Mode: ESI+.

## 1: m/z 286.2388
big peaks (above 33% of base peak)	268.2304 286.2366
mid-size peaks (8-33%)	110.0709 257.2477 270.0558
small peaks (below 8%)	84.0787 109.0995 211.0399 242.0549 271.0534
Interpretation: Ion formula probably C16H32NO3+. It comes off at 3.5 min.

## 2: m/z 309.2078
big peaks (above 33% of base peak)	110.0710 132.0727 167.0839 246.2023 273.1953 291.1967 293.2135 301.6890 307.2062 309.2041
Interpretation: Ion formula probably C18H29O4+. This scan alone may not settle the call. Some main peaks are unassigned, so the spectrum may be mixed. It comes off at 3.6 min.

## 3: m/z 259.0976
big peaks (above 33% of base peak)	139.0391 [C7H7O3+] 259.0971 [C15H15O4+ (precursor)]
mid-size peaks (8-33%)	107.0483 [C7H7O+] 153.0539 [C8H9O3+]
small peaks (below 8%)	110.0685 140.0418 156.0788
Interpretation: Likely formula C15H14O4 ([M+H]+, ion C15H15O4+). This scan alone may not settle the call. Estimated probability 0.74. It comes off at 3.6 min.
Ranked candidates for C15H14O4 [M+H]+: 0.11 O=C1CCC2=C(C1)OCC(c1ccc(O)cc1)C2=O; 0.04 Epidistenin, Oc1cc(O)c2c(c1)OC(c1ccccc1)C(O)C2; 0.85 other

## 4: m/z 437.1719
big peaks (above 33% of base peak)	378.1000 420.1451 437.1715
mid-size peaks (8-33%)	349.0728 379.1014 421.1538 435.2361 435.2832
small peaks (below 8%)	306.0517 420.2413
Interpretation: Ion formula probably C24H25N2O6+. It comes off at 3.6 min.

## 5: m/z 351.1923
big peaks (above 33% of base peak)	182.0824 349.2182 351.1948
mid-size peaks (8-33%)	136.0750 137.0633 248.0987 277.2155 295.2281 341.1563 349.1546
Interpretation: Ion formula probably C18H27N2O5+. This scan alone may not settle the call. It comes off at 3.6 min.

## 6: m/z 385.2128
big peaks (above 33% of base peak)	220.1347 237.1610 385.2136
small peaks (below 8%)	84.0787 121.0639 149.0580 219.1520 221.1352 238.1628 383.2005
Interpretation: Composition C22H29N2O4+; not identified further. This scan alone may not settle the call. It comes off at 3.6 min.

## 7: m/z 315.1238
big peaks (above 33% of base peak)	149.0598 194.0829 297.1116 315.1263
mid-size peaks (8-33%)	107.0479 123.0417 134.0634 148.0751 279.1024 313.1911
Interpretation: Neutral losses: H2O to 297.1116, 2 H2O to 279.1024. It comes off at 3.6 min.

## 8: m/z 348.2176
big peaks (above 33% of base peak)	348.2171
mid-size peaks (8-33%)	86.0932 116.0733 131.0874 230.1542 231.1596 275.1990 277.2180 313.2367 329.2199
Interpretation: Ion formula probably C20H30NO4+. It comes off at 3.7 min.

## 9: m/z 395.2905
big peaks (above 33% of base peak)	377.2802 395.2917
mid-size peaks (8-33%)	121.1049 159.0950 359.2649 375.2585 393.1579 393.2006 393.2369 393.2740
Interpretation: Ion formula probably C22H39N2O4+. This scan alone may not settle the call. It comes off at 3.7 min.

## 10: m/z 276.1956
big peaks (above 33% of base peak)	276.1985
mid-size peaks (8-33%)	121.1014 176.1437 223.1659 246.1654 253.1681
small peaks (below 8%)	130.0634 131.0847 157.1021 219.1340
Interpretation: Low-mass fragments fit 131.0847 C10H11+, 121.1014 C9H13+. It comes off at 3.7 min.

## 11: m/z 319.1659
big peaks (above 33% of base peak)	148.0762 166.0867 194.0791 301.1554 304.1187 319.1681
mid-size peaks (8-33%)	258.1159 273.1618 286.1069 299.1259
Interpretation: Low-mass fragments fit 166.0867 C9H12NO2+. It comes off at 3.7 min.

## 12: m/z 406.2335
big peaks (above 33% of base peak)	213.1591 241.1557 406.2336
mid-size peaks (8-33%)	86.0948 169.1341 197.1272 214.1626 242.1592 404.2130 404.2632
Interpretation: Ion formula probably C21H32N3O5+. This scan alone may not settle the call. It comes off at 3.7 min.

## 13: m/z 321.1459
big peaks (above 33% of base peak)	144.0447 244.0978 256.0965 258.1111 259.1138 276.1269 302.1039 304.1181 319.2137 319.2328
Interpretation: Ion formula probably C16H21N2O5+. It comes off at 3.7 min.

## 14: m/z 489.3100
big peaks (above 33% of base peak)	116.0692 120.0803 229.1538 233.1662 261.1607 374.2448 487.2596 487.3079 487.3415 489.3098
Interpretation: Low-mass fragments fit 120.0803 C8H10N+. It comes off at 3.8 min.

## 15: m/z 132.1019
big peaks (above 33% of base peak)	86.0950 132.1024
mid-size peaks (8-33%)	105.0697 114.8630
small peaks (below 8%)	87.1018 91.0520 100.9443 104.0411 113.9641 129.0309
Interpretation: Composition C6H14NO2+; not identified further. This scan alone may not settle the call. It comes off at 3.8 min.

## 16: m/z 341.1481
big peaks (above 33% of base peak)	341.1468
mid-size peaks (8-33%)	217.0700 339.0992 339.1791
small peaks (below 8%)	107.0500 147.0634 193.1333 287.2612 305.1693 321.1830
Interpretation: Ion formula probably C17H22N2NaO4+. Another ion of the same compound would help confirm this. It comes off at 3.8 min.

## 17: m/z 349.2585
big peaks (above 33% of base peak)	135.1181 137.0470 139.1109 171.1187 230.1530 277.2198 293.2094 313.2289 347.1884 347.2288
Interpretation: Ion formula probably C18H37O6+. This scan alone may not settle the call. Some main peaks are unassigned, so the spectrum may be mixed. It comes off at 3.8 min.

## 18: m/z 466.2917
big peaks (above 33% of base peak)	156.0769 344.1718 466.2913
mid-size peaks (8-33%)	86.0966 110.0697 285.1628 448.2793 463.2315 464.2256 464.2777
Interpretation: Neutral losses: H2O to 448.2793. Low-mass fragments fit 86.0966 C5H12N+. It comes off at 3.8 min.

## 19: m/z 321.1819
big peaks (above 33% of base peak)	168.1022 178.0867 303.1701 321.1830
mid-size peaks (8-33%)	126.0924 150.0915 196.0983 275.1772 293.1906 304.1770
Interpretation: Tentative formulas, best first: C17H25N2O4+, score 0.95. Top candidate: [M+H]+ of C17H24N2O4. If C17H25N2O4+: fragment formulas: 303.1701 C17H23N2O3+, 178.0867 C10H12NO2+, 168.1022 C9H14NO2+, 150.0915 C9H12NO+. Neutral losses: H2O to 303.1701. It comes off at 3.9 min.

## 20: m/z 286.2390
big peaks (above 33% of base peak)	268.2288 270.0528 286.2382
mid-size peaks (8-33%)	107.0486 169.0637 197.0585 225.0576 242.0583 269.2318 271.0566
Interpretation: Composition C16H32NO3+; not identified further. This scan alone may not settle the call. It comes off at 3.9 min.

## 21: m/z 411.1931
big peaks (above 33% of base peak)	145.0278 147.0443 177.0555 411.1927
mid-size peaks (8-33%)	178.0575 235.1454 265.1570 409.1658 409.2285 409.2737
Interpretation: Likely formula C23H26N2O5 ([M+H]+, ion C23H27N2O5+). It comes off at 3.9 min.

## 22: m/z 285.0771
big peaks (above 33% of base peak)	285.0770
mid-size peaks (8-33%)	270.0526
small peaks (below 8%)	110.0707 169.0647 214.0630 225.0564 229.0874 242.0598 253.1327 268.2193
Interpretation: Composition C16H13O5+; not identified further. It comes off at 4.0 min.

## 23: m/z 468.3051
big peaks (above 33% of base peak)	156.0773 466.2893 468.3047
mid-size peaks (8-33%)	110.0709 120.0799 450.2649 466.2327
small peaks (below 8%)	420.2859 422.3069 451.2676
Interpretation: Low-mass fragments fit 120.0799 C8H10N+, 110.0709 C5H8N3+. It comes off at 4.0 min.

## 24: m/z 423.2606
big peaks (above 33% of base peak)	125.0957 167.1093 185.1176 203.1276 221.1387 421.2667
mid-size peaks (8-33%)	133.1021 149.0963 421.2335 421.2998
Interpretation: Low-mass fragments fit 149.0963 C10H13O+, 125.0957 C8H13O+. It comes off at 4.0 min.

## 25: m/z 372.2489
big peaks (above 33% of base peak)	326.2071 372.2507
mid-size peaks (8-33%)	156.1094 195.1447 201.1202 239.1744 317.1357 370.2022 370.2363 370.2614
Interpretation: Unassigned. It comes off at 4.0 min.

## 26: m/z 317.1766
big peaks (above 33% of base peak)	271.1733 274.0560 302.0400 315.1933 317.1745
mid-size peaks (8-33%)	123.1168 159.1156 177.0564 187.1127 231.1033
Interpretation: Ion formula probably C19H25O4+. This scan alone may not settle the call. It comes off at 4.0 min.

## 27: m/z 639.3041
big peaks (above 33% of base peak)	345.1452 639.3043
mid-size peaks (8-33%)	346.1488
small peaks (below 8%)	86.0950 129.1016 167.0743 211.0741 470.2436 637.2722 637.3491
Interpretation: Tentative formulas, best first: C33H43N4O9+, score 0.17. It comes off at 4.1 min.

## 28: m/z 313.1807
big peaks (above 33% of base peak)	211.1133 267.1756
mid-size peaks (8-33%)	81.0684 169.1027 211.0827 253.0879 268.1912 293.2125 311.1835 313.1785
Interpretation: Ion formula probably C20H25O3+. It comes off at 4.1 min.

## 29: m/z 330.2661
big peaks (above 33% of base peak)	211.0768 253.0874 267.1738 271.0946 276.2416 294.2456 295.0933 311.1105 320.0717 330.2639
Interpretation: Ion formula probably C18H36NO4+. This scan alone may not settle the call. Some main peaks are unassigned, so the spectrum may be mixed. It comes off at 4.1 min.

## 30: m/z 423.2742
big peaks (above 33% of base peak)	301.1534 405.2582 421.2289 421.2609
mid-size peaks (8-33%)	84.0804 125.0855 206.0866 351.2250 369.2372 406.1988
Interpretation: Low-mass fragments fit 84.0804 C5H10N+. It comes off at 4.1 min.

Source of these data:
Organism: Mus musculus
Acquired on: maXis
Strain: C57Bl/6
Time: 6 months
Treatment: normal chow diet
Material: feces
Extract: ethanol-water (9:1)
Antibiotics: none
Method: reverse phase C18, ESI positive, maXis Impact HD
Health: no IgA
Genotype: Iga knockout
Title: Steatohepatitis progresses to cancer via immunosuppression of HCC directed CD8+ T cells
